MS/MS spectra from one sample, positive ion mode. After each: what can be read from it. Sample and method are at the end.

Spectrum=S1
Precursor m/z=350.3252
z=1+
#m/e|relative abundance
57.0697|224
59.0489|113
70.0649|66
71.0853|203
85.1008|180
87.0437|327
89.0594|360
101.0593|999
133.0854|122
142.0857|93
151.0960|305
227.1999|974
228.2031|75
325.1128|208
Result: Ion C19H44NO4+, likely [M+NH4]+ of C19H40O4; structure open. Confidence 0.87. Eluted at 589 s.
Ranked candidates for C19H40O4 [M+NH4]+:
2-[2-(2-tridecoxyethoxy)ethoxy]ethanol, CCCCCCCCCCCCCOCCOCCOCCO (45%)
2-[2-[2-(11-methyldodecoxy)ethoxy]ethoxy]ethanol, CC(C)CCCCCCCCCCOCCOCCOCCO (5%)
not listed (50%)
Annotated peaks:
57.0697: C4H9+
59.0489: C3H7O+
71.0853: C5H11+
85.1008: C6H13+
87.0437: C4H7O2+
101.0593: C5H9O2+
151.0960: C6H15O4+

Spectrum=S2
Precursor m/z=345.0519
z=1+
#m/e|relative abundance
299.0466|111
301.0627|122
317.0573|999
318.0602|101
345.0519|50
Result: Neutral losses: CO to 317.0573, CO2 to 301.0627, CH2O2 to 299.0466. Tentative formulas, best first: C16H13N2O5S+ (67% of fragment height). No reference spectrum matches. Eluted at 594 s.

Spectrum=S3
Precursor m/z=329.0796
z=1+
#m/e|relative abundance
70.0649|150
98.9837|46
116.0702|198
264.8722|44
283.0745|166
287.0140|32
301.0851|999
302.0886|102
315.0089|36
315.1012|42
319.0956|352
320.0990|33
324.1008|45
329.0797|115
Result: Neutral losses: CO to 301.0851, CH2O2 to 283.0745. By mass alone: 116.0702 C5H10NO2+, 70.0649 C4H8N+. Formula: undetermined. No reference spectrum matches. Eluted at 594 s.

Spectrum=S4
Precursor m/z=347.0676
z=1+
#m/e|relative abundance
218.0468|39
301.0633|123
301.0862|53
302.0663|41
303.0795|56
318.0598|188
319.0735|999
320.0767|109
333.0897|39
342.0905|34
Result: Reads as iron adduct ion (FeC15H19N2O4+). Confidence 0.53. Eluted at 599 s.

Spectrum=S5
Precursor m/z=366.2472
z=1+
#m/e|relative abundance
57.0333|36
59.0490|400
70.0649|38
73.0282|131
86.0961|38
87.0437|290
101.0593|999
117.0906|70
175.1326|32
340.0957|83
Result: Ion C17H36NO7+, likely [M+NH4]+ of C17H32O7; structure open. Confidence 0.79. Eluted at 607 s.
Annotated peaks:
59.0490: C3H7O+
73.0282: C3H5O2+
87.0437: C4H7O2+
101.0593: C5H9O2+
117.0906: C6H13O2+

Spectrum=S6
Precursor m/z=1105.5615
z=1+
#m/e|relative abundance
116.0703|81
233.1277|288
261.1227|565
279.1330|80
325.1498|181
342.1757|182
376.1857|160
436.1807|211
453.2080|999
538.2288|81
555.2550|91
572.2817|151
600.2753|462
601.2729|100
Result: By mass alone: 116.0703 C5H10NO2+. Formula: undetermined. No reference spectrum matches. Eluted at 607 s.

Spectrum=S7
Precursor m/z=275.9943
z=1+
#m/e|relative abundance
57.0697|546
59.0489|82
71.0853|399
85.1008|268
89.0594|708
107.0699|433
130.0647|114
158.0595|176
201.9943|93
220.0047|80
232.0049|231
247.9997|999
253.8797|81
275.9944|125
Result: Neutral losses: CO to 247.9997, CO2 to 232.0049. By mass alone: 71.0853 C5H11+, 59.0489 C3H7O+, 57.0697 C4H9+. Formula: undetermined. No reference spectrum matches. Eluted at 612 s.

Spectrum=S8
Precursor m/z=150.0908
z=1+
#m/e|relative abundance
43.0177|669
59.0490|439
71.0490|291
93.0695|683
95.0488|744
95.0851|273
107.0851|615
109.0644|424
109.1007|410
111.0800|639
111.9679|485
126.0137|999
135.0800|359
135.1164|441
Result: Composition C9H12NO+; not identified further. Confidence 0.99. Eluted at 613 s.
Annotated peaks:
43.0177: C2H3O+
59.0490: C3H7O+ (C6H5N lost)
71.0490: C4H7O+ (C5H5N lost)
93.0695: C7H9+ (C2H3NO lost)
95.0488: C6H7O+ (C3H5N lost)
95.0851: C7H11+ (C2HNO lost)
107.0851: C8H11+ (HNCO lost)
109.0644: C7H9O+ (C2H3N lost)
111.0800: C7H11O+ (C2HN lost)

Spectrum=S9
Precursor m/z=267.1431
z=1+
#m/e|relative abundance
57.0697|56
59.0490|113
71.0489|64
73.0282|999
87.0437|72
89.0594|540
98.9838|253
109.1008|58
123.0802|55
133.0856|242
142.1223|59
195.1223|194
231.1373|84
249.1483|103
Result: Ion C11H23O7+, likely [M+H]+ of C11H22O7; structure open. Confidence 0.80. Eluted at 614 s.
Annotated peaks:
57.0697: C4H9+
59.0490: C3H7O+
71.0489: C4H7O+
73.0282: C3H5O2+
87.0437: C4H7O2+
89.0594: C4H9O2+
109.1008: C8H13+
123.0802: C8H11O+
133.0856: C6H13O3+
195.1223: C8H19O5+ (C3H4O2 lost)

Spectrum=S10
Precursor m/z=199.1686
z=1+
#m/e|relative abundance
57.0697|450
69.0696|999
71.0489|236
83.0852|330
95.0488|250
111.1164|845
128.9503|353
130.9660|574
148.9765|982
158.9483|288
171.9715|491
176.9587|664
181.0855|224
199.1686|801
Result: Ion C12H23O2+, likely [M+H]+ of C12H22O2; structure open. Eluted at 615 s.

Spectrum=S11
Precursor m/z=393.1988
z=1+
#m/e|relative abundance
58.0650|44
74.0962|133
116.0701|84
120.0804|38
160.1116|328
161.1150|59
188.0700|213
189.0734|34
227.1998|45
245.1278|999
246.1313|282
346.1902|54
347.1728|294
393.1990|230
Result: By mass alone: 160.1116 C11H14N+, 116.0701 C5H10NO2+, 74.0962 C4H12N+. Formula: undetermined. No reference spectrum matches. Eluted at 616 s.

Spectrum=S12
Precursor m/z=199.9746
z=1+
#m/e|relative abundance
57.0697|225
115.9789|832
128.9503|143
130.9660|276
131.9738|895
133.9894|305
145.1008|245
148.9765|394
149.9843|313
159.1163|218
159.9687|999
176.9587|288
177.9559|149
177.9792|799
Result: Reads as inorganic or metal-containing ion. Confidence 0.80. Eluted at 621 s.

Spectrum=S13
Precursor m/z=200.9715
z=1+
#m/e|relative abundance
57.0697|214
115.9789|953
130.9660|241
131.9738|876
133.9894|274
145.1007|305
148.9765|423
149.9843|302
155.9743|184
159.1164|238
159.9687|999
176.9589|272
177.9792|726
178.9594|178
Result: Reads as inorganic or metal-containing ion. Confidence 0.80. Eluted at 622 s.

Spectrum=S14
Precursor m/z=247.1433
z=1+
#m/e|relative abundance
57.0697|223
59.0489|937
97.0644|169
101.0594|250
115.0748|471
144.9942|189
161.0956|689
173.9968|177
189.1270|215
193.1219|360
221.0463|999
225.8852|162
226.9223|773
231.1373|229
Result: By mass alone: 115.0748 C6H11O2+, 101.0594 C5H9O2+, 97.0644 C6H9O+, 59.0489 C3H7O+, 57.0697 C4H9+. Formula: undetermined. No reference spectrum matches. Eluted at 622 s.

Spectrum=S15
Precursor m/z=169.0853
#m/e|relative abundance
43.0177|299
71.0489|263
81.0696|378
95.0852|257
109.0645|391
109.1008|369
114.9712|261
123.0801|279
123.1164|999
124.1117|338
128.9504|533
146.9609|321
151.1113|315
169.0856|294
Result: Ion C9H13O3+, likely [M+H]+ of C9H12O3; structure open. Confidence 0.96. Eluted at 624 s.
Annotated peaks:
43.0177: C2H3O+
71.0489: C4H7O+ (C5H6O2 lost)
81.0696: C6H9+ (C3H4O3 lost)
95.0852: C7H11+ (C2H2O3 lost)
109.0645: C7H9O+ (C2H4O2 lost)
123.0801: C8H11O+ (CH2O2 lost)
169.0856: precursor

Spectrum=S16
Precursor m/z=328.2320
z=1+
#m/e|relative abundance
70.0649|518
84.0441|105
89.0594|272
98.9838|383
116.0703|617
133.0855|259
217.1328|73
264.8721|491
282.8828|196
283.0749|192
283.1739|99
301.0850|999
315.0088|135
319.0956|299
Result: Best ion formula, uncertain: C14H34NO7+. A better scan would help confirm this. Some main peaks are unassigned, so the spectrum may be mixed. Eluted at 630 s.

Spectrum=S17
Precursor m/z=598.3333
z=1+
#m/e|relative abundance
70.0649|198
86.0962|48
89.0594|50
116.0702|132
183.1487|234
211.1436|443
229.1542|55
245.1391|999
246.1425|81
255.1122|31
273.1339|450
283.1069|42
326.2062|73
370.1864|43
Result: By mass alone: 116.0702 C5H10NO2+, 89.0594 C4H9O2+, 70.0649 C4H8N+. Formula: undetermined. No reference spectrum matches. Eluted at 630 s.

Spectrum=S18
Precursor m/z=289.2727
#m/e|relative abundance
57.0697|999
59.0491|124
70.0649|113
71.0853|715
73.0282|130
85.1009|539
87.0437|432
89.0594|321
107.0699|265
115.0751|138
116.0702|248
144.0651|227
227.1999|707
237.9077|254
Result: By mass alone: 107.0699 C4H11O3+, 89.0594 C4H9O2+, 87.0437 C4H7O2+, 85.1009 C6H13+, 73.0282 C3H5O2+, 71.0853 C5H11+, 70.0649 C4H8N+, 59.0491 C3H7O+, 57.0697 C4H9+. Formula: undetermined. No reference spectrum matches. Eluted at 633 s.

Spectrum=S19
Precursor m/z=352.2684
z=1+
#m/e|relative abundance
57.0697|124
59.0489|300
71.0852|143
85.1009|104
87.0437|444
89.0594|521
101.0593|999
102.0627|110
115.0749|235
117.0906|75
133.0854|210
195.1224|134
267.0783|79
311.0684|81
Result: Ion C17H38NO6+, likely [M+NH4]+ of C17H34O6; structure open. Confidence 0.89. Eluted at 635 s.
Annotated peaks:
57.0697: C4H9+
59.0489: C3H7O+
71.0852: C5H11+
85.1009: C6H13+
87.0437: C4H7O2+
89.0594: C4H9O2+
101.0593: C5H9O2+
115.0749: C6H11O2+
117.0906: C6H13O2+
133.0854: C6H13O3+
195.1224: C8H19O5+

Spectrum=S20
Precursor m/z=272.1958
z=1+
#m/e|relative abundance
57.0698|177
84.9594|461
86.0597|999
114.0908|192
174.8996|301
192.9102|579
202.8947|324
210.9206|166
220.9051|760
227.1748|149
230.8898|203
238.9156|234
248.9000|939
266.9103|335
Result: Neutral losses: CH3NO to 227.1748. By mass alone: 114.0908 C6H12NO+, 86.0597 C4H8NO+, 57.0698 C4H9+. Formula: undetermined. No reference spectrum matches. Eluted at 638 s.

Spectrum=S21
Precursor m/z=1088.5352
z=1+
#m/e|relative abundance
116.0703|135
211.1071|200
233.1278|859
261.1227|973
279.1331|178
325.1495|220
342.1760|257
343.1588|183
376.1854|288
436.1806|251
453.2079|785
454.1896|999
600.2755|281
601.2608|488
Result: By mass alone: 116.0703 C5H10NO2+. Formula: undetermined. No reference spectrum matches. Eluted at 639 s.

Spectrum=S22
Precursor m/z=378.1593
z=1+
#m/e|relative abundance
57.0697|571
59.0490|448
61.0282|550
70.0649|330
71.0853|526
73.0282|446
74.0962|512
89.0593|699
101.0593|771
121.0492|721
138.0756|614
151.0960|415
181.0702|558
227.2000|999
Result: By mass alone: 151.0960 C6H15O4+, 121.0492 C4H9O4+, 101.0593 C5H9O2+, 89.0593 C4H9O2+, 74.0962 C4H12N+, 73.0282 C3H5O2+, 71.0853 C5H11+, 70.0649 C4H8N+, 61.0282 C2H5O2+, 59.0490 C3H7O+, 57.0697 C4H9+. Formula: undetermined. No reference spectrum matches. Eluted at 641 s.

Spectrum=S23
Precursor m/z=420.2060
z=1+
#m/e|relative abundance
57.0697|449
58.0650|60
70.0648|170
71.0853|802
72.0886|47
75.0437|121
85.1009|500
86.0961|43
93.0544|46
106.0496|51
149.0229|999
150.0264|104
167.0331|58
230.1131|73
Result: By mass alone: 106.0496 C3H8NO3+, 85.1009 C6H13+, 75.0437 C3H7O2+, 71.0853 C5H11+, 70.0648 C4H8N+, 58.0650 C3H8N+, 57.0697 C4H9+. Formula: undetermined. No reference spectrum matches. Eluted at 643 s.

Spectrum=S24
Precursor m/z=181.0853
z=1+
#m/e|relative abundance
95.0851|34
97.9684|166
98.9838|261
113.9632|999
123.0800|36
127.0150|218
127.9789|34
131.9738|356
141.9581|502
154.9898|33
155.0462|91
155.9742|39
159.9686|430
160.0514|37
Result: Best ion formula, uncertain: C10H13O3+. The call may need more than this one scan. Some main peaks are unassigned, so the spectrum may be mixed. Eluted at 643 s.

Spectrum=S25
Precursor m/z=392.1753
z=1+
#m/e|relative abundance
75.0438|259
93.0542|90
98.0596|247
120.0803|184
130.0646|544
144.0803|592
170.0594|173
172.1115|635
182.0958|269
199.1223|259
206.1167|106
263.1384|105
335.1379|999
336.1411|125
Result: By mass alone: 172.1115 C12H14N+, 144.0803 C10H10N+, 130.0646 C9H8N+, 120.0803 C8H10N+, 98.0596 C5H8NO+, 93.0542 C3H9O3+, 75.0438 C3H7O2+. Formula: undetermined. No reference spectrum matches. Eluted at 647 s.

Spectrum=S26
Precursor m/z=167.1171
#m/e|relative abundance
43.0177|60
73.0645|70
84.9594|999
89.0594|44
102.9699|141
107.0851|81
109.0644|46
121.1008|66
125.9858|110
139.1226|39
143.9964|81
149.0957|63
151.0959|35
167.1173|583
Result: Best ion formula, uncertain: C9H15N2O+. Some main peaks are unassigned, so the spectrum may be mixed. Eluted at 648 s.

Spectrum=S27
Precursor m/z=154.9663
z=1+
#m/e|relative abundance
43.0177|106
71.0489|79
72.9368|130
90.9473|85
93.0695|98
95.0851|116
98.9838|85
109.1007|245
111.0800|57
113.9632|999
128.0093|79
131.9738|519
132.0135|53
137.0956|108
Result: Reads as iron adduct ion (FeC4H5NO2+). Confidence 0.97. Eluted at 652 s.

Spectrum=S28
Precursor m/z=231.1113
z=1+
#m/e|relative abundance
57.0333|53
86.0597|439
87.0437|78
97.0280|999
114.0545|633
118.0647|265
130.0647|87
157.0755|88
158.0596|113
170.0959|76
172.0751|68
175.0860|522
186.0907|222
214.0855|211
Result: Tentatively N-[2-(1H-indol-3-yl)-2-oxoethyl]propanamide, CCC(=O)NCC(=O)c1c[nH]c2ccccc12 or a related isomer (C13H14N2O2, [M+H]+). Class: Indoles and derivatives. Confidence 0.51. Eluted at 658 s.
Ranked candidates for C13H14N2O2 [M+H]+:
N-[2-(1H-indol-3-yl)-2-oxoethyl]propanamide, CCC(=O)NCC(=O)c1c[nH]c2ccccc12 (27%)
not listed (73%)
Annotated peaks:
57.0333: C3H5O+
86.0597: C4H8NO+
87.0437: C4H7O2+
97.0280: C5H5O2+
114.0545: C5H8NO2+
118.0647: C8H8N+
130.0647: C9H8N+
157.0755: C10H9N2+ (C3H6O2 lost)
158.0596: C10H8NO+ (C3H7NO lost)
170.0959: C12H12N+ (CH3NO2 lost)
172.0751: C11H10NO+ (C2H5NO lost)
175.0860: C10H11N2O+ (C3H4O lost)
186.0907: C12H12NO+ (CH3NO lost)
214.0855: C13H12NO2+ (NH3 lost)

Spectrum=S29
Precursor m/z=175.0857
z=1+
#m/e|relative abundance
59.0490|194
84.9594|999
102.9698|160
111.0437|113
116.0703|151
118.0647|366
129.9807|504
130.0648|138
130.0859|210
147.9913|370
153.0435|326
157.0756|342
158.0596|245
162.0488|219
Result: Ion C10H11N2O+, likely [M+H]+ of C10H10N2O; structure open. Some main peaks are unassigned, so the spectrum may be mixed. Eluted at 665 s.

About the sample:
Species: Archangium primigenium
Mass spectrometer: Orbitrap Fusion
Method: Orbitrap Fusion
Data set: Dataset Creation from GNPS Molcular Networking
